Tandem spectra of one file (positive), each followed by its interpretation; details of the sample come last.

{"Title": 1, "PrecMz": 780.5506, "peaks": [[184.0728, 100, "C5H15NO4P+"], [185.0760, 6], [780.5504, 21, "C44H79NO8P+ precursor"]]}
Interpretation: Likely formula C44H78NO8P ([M+H]+, ion C44H79NO8P+). This scan alone may not settle the call. Retention 3.8 min. Collision energy 20.

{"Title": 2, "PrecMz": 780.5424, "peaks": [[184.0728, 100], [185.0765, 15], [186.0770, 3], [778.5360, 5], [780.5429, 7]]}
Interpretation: Probably PC 36:6, C44H76NO8P, as [M+H]+. What was isolated is the M+2 isotope of that ion. Retention 3.6 min. Collision energy 20.

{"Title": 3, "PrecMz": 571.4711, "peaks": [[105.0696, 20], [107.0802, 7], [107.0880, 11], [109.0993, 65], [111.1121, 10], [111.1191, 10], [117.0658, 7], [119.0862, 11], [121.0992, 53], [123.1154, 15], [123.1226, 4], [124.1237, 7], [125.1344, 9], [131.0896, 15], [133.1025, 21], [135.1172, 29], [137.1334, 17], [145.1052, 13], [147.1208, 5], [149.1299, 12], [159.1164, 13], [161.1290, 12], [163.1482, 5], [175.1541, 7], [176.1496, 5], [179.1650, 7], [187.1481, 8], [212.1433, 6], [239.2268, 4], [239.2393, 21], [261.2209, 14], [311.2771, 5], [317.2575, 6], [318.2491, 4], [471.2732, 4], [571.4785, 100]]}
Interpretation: Tentative composition C37H63O4+. Retention 3.6 min. Collision energy 20.

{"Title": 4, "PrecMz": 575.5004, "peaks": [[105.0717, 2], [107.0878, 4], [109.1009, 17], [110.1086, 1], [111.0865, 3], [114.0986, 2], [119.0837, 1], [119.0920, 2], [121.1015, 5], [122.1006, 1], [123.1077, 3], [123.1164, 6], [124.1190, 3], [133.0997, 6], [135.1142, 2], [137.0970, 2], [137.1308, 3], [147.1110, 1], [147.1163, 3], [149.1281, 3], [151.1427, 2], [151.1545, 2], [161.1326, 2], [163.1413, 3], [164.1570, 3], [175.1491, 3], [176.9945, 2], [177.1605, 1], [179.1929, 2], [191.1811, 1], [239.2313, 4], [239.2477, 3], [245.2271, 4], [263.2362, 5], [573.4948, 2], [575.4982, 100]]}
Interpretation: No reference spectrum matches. No formula scored well. Low-mass fragments fit 147.1110 C6H15N2O2+, 121.1015 C9H13+. Retention 3.7 min. Collision energy 20.

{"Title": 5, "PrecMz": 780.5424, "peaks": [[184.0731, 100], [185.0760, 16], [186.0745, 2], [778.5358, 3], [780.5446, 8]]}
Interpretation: Probably PC 36:6, C44H76NO8P, as [M+H]+. What was isolated is the M+2 isotope of that ion. Retention 3.7 min. Collision energy 20.

{"Title": 6, "PrecMz": 780.5508, "peaks": [[184.0729, 100, "C5H15NO4P+"], [185.0757, 7], [780.5502, 21, "C44H79NO8P+ precursor"]]}
Interpretation: Likely formula C44H78NO8P ([M+H]+, ion C44H79NO8P+). Likely class: Glycerophospholipids. This scan alone may not settle the call. Retention 3.8 min. Collision energy 20.

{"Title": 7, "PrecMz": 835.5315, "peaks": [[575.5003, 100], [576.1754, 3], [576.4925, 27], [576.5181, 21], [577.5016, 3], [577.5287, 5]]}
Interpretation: Likely formula C43H79O13P ([M+H]+, ion C43H80O13P+). Retention 3.7 min. Collision energy 20.

{"Title": 8, "PrecMz": 852.5568, "peaks": [[109.0928, 7], [123.1159, 6, "C9H15+"], [124.1204, 2], [184.0645, 3], [184.0753, 6], [337.2794, 2], [575.4476, 9], [575.4988, 100], [576.4875, 33], [576.5104, 64], [577.4966, 14], [577.5330, 3], [578.5024, 2]]}
Interpretation: Tentative composition C43H83NO13P+. Retention 3.8 min. Collision energy 20.

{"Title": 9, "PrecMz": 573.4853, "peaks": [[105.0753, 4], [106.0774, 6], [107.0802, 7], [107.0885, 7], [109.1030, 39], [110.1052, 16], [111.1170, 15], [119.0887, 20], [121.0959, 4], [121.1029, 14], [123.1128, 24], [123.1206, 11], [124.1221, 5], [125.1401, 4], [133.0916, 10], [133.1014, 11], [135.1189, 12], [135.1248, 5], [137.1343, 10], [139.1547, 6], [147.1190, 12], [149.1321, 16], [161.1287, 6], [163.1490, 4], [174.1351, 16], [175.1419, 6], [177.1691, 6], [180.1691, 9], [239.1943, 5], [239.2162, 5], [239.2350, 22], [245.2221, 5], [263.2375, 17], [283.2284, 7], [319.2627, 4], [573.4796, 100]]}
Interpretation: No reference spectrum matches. No formula scored well. Low-mass fragments fit 163.1490 C12H19+, 137.1343 C10H17+, 121.1029 C9H13+, 121.0959 C4H13N2O2+, 111.1170 C8H15+, 107.0802 C3H11N2O2+. Retention 3.7 min. Collision energy 20.

{"Title": 10, "PrecMz": 573.4856, "peaks": [[105.0678, 6], [107.0857, 12, "C8H11+"], [109.0707, 1], [109.0999, 14, "C8H13+"], [111.1192, 3], [118.0812, 1], [119.0898, 1], [120.0846, 1], [121.1007, 16, "C9H13+"], [122.1017, 3], [123.1095, 4], [123.1226, 6], [131.0872, 7, "C10H11+"], [133.1021, 5, "C10H13+"], [134.1064, 1], [135.1200, 7], [136.1243, 1], [137.1254, 2], [137.1336, 2, "C10H17+"], [139.1133, 1, "C9H15O+"], [145.1056, 6], [149.1364, 3], [159.1113, 2], [161.1346, 2], [162.1986, 1], [173.1158, 1, "C9H17O3+"], [173.1340, 3, "C13H17+"], [221.2181, 1], [239.2348, 6, "C16H31O+"], [261.2238, 6, "C18H29O+"], [277.1495, 2], [320.2751, 1], [502.6512, 4], [536.4985, 1], [571.4737, 2], [573.4901, 100, "C37H65O4+ precursor"]]}
Interpretation: Tentative composition C37H65O4+. Retention 3.6 min. Collision energy 20.

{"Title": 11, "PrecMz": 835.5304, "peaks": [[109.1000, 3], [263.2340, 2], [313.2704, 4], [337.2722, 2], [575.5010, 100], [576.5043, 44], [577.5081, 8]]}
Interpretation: Tentatively the lipid PI 34:2 (C43H79O13P, [M+H]+). Retention 3.7 min. Collision energy 20.

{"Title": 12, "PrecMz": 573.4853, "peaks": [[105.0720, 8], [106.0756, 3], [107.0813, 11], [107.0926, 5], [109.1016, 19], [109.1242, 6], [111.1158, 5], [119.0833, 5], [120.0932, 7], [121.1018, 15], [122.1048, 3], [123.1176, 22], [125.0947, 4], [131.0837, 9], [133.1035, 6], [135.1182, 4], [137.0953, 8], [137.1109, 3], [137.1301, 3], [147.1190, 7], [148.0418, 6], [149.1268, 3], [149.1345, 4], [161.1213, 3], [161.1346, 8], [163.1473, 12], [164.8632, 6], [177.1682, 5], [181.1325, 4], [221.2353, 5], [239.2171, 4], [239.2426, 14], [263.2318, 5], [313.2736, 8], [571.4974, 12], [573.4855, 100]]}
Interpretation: Tentative composition C37H65O4+. This scan alone may not settle the call. Retention 3.7 min. Collision energy 20.

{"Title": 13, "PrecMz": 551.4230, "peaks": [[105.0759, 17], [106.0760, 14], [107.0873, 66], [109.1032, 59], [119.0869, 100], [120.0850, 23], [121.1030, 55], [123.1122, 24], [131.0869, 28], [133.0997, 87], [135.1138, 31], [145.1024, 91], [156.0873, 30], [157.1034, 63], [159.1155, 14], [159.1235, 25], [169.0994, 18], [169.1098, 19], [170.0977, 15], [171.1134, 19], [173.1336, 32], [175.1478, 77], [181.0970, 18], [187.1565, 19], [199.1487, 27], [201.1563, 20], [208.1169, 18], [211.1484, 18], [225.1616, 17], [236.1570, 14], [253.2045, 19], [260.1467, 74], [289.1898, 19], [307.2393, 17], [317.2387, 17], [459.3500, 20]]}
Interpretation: Tentative composition C40H55O+. Some main peaks are unassigned, so the spectrum may be mixed. Retention 3.8 min. Collision energy 20.

{"Title": 14, "PrecMz": 835.5315, "peaks": [[101.0615, 2], [109.1012, 5, "C8H13+"], [175.1464, 6, "C13H19+"], [239.2311, 4], [481.4665, 2], [575.5083, 100, "C37H67O4+"], [576.4907, 22], [576.5172, 24], [577.4593, 6, "C32H66O6P+"], [577.5021, 19], [792.5775, 3]]}
Interpretation: Likely formula C43H79O13P ([M+H]+, ion C43H80O13P+). This scan alone may not settle the call. Retention 3.8 min. Collision energy 20.

{"Title": 15, "PrecMz": 780.5506, "peaks": [[184.0729, 100, "C5H15NO4P+"], [185.0776, 7], [780.5504, 21, "C44H79NO8P+ precursor"]]}
Interpretation: Likely formula C44H78NO8P ([M+H]+, ion C44H79NO8P+). This scan alone may not settle the call. Retention 3.7 min. Collision energy 20.

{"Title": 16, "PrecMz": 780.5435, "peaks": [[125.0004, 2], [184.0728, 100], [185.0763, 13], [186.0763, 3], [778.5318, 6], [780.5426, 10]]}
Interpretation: Probably PC 36:6, C44H76NO8P, as [M+H]+. What was isolated is the M+2 isotope of that ion. Retention 3.6 min. Collision energy 20.

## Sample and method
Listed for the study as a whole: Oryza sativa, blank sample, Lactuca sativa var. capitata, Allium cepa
Mass spectrometer: Waters Xevo G2 Q-Tof
Sample: tissue: leaf, stem; growth med: soil (promix and vermiculite); organism: Glebionis coronaria
Study: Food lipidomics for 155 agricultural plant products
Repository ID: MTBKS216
